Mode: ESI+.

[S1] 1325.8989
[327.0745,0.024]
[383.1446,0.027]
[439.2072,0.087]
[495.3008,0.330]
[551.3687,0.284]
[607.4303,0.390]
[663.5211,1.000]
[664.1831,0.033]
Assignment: Composition C84H127O8P2+; not identified further. This ion alone may not settle the call. Some main peaks are unassigned, so the spectrum may be mixed. Eluted at 58.8 min.

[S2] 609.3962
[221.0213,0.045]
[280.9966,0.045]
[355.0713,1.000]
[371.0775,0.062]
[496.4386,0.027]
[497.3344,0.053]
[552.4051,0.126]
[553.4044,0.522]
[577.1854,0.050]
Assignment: Ion formula probably C38H56O4P+. What was isolated is the M+2 isotope of that ion. Eluted at 58.9 min.

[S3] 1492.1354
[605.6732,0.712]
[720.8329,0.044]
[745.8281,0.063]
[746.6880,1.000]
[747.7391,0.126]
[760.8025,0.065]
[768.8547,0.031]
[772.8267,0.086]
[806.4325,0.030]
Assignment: Ion formula probably C82H161N2O16P2+. This ion alone may not settle the call. Some main peaks are unassigned, so the spectrum may be mixed. Eluted at 58.9 min.

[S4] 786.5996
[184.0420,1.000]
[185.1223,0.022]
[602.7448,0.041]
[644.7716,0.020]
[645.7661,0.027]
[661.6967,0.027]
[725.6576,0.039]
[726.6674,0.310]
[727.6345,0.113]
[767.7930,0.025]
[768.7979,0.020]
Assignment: Ion formula probably C44H85NO8P+. This scan alone may not settle the call. Eluted at 59.0 min.

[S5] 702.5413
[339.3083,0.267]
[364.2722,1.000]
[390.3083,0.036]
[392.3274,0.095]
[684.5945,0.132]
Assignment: Composition C39H77NO7P+; not identified further. Class: Glycerophospholipids. This scan alone may not settle the call. Eluted at 59.0 min.
Peak assignments: 392.3274 = C21H47NO3P+

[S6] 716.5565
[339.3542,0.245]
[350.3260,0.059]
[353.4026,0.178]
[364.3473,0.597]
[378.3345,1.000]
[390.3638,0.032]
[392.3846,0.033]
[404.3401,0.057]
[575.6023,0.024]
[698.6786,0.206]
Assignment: Ion formula probably C40H79NO7P+. This scan alone may not settle the call. Eluted at 59.1 min.

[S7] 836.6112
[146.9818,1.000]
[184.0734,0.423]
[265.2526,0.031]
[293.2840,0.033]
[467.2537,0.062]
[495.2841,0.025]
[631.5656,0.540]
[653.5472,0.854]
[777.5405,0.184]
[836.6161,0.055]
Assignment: Ion C46H88NNaO8P+, likely [M+Na]+ of C46H88NO8P; structure open. This scan alone may not settle the call. Eluted at 59.2 min.
Peak assignments: 836.6161 = C46H88NNaO8P+ (precursor) | 777.5405 = C43H79NaO8P+ | 467.2537 = C23H41NaO6P+ | 146.9818 = C2H5NaO4P+

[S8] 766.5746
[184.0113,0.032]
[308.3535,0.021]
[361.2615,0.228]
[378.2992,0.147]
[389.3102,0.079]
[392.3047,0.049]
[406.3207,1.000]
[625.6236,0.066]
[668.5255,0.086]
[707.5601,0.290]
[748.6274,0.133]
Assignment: Ion formula probably C44H81NO7P+. This scan alone may not settle the call. Eluted at 59.3 min.
Peak assignments: 707.5601 = C42H78NO5P+• | 378.2992 = C23H40NO3+ | 361.2615 = C22H35NO3+•

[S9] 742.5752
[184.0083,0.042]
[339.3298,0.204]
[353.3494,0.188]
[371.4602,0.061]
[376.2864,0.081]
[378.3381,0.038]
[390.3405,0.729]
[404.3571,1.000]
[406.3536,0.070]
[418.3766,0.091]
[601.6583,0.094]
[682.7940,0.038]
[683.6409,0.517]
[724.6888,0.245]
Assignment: Ion formula probably C42H81NO7P+. Class: Glycerophospholipids. This scan alone may not settle the call. Eluted at 59.5 min.

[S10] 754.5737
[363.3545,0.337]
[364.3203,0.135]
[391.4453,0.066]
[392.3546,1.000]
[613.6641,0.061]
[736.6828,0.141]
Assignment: Composition C43H81NO7P+; not identified further. This scan alone may not settle the call. Eluted at 59.5 min.

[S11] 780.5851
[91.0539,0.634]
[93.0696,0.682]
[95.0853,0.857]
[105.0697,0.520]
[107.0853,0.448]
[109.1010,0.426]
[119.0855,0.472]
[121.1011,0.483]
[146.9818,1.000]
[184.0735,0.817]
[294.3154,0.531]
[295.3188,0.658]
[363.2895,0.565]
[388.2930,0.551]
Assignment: Fragments with one fitting formula: 121.1011 C9H13+, 119.0855 C9H11+, 109.1010 C8H13+, 107.0853 C8H11+, 105.0697 C8H9+, 95.0853 C7H11+, 93.0696 C7H9+, 91.0539 C7H7+. Formula: undetermined. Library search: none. Eluted at 59.5 min.

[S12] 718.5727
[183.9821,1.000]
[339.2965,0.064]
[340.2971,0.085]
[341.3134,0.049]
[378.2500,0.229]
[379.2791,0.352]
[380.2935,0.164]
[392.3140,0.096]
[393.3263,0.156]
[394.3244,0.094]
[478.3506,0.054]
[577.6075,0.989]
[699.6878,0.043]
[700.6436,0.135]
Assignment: Ion formula probably C40H81NO7P+. This scan alone may not settle the call. Eluted at 59.5 min.

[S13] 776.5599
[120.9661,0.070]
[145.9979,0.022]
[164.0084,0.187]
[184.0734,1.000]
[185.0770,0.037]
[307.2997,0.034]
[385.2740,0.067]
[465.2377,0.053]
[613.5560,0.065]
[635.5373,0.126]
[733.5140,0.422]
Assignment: Ion formula probably C45H79NO7P+. This scan alone may not settle the call. Eluted at 59.6 min.
Peak assignments: 733.5140 = C43H74O7P+ | 613.5560 = C41H73O3+ | 465.2377 = C25H38O6P+ | 385.2740 = C25H37O3+ | 184.0734 = C5H15NO4P+

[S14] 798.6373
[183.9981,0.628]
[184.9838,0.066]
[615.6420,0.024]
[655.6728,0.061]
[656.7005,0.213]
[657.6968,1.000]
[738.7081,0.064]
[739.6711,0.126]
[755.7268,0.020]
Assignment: Ion formula probably C46H89NO7P+. This scan alone may not settle the call. Some main peaks are unassigned, so the spectrum may be mixed. Eluted at 59.6 min.

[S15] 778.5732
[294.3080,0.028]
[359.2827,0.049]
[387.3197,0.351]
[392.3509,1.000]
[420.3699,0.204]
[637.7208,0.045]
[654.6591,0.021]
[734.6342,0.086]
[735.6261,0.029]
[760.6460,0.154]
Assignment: A weak lead: PE 40:4, C45H82NO8P, [M+H-H2O]+. This scan alone may not settle the call. Eluted at 59.7 min.
Peak assignments: 392.3509 = C25H46NO2+

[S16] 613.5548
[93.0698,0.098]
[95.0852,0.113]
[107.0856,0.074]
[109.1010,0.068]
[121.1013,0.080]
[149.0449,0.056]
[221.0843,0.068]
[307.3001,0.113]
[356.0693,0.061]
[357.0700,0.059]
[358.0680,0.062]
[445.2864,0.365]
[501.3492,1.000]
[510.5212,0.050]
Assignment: Fragments with one fitting formula: 121.1013 C9H13+, 109.1010 C8H13+, 107.0856 C8H11+, 95.0852 C7H11+, 93.0698 C7H9+. Formula: undetermined. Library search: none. Eluted at 59.7 min.

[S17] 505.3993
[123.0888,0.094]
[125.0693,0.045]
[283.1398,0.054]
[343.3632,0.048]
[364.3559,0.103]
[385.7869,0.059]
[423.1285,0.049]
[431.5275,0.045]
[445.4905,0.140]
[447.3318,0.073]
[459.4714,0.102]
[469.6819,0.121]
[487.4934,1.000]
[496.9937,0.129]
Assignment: Ion formula probably C30H53N2O4+. This scan alone may not settle the call. Eluted at 59.8 min.

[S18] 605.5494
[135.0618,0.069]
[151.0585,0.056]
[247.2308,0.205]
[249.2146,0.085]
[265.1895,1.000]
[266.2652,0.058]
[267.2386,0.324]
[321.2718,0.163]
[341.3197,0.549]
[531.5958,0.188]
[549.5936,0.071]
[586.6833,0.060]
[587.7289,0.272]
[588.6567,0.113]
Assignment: Composition C39H73O4+; not identified further. This scan alone may not settle the call. Some main peaks are unassigned, so the spectrum may be mixed. Eluted at 59.9 min.

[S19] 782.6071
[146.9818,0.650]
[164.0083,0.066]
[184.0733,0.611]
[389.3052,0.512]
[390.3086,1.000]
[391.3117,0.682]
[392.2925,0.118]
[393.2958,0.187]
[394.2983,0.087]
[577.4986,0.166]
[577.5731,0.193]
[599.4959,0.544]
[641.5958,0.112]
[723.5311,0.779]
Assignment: Ion formula probably C45H85NO7P+. This scan alone may not settle the call. Eluted at 60.2 min.
Peak assignments: 723.5311 = C42H76O7P+ | 392.2925 = C20H43NO4P+ | 389.3052 = C25H41O3+ | 184.0733 = C5H15NO4P+

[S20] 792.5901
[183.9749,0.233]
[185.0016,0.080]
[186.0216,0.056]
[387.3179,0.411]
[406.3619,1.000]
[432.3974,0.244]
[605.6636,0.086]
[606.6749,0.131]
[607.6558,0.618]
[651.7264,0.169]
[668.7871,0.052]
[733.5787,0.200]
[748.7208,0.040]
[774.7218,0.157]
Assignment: Ion formula probably C46H83NO7P+. Eluted at 60.2 min.

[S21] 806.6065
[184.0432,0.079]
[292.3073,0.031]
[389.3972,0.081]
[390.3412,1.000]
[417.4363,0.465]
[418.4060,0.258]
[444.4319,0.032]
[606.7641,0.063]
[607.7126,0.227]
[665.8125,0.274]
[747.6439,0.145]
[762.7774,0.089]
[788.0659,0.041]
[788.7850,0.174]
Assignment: Ion formula probably C47H85NO7P+. This scan alone may not settle the call. Eluted at 60.2 min.

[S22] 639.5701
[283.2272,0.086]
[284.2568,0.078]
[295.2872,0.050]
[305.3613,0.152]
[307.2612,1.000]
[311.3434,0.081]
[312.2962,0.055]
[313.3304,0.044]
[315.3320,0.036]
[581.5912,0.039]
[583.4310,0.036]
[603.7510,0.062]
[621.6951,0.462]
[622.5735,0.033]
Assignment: Ion formula probably C43H75O3+. This scan alone may not settle the call. Eluted at 60.4 min.

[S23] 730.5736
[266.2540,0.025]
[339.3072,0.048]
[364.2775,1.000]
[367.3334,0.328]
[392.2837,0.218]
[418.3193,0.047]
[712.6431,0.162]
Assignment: Ion formula probably C41H81NO7P+. Eluted at 60.4 min.

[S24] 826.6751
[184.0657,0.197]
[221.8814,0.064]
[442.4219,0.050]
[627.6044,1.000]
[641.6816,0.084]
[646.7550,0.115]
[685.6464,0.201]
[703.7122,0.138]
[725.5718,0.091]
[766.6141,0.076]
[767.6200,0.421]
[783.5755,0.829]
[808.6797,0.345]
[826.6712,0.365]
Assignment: Ion formula probably C48H92NO9+. This scan alone may not settle the call. Eluted at 60.4 min.

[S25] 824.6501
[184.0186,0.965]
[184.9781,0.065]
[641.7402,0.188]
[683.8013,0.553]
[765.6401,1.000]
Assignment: Ion formula probably C48H91NO7P+. This scan alone may not settle the call. Eluted at 60.6 min.

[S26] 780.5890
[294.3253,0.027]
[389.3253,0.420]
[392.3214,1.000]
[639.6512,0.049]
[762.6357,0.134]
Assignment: Ion formula probably C45H83NO7P+. Eluted at 60.6 min.

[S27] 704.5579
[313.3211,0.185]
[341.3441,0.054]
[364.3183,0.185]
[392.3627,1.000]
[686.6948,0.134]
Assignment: Composition C39H79NO7P+; not identified further. This scan alone may not settle the call. Eluted at 60.6 min.

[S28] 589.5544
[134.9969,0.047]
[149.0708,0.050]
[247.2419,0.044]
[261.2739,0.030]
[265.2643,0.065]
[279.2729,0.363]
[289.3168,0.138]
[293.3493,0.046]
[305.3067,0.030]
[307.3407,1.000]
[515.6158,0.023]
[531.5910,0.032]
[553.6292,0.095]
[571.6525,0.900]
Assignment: Composition C39H73O3+; not identified further. This scan alone may not settle the call. Some main peaks are unassigned, so the spectrum may be mixed. Eluted at 60.6 min.

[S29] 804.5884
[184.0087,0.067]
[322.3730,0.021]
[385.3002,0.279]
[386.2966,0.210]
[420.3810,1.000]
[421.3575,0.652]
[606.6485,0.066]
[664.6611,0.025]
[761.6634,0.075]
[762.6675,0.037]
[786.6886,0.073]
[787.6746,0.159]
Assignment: Composition C47H83NO7P+; not identified further. This scan alone may not settle the call. Eluted at 60.7 min.

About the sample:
Organism: Homo sapiens
Acquired on: LTQ Orbitrap Velos
Study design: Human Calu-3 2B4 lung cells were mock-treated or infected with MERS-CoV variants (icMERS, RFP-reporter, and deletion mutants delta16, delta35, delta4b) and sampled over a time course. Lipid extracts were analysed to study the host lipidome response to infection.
Run details: material: Calu-3 2B4 cells; time: 0 hours; treatment: MERS-CoV delta4b mutant infection; method: lipidomics, positive mode
Project: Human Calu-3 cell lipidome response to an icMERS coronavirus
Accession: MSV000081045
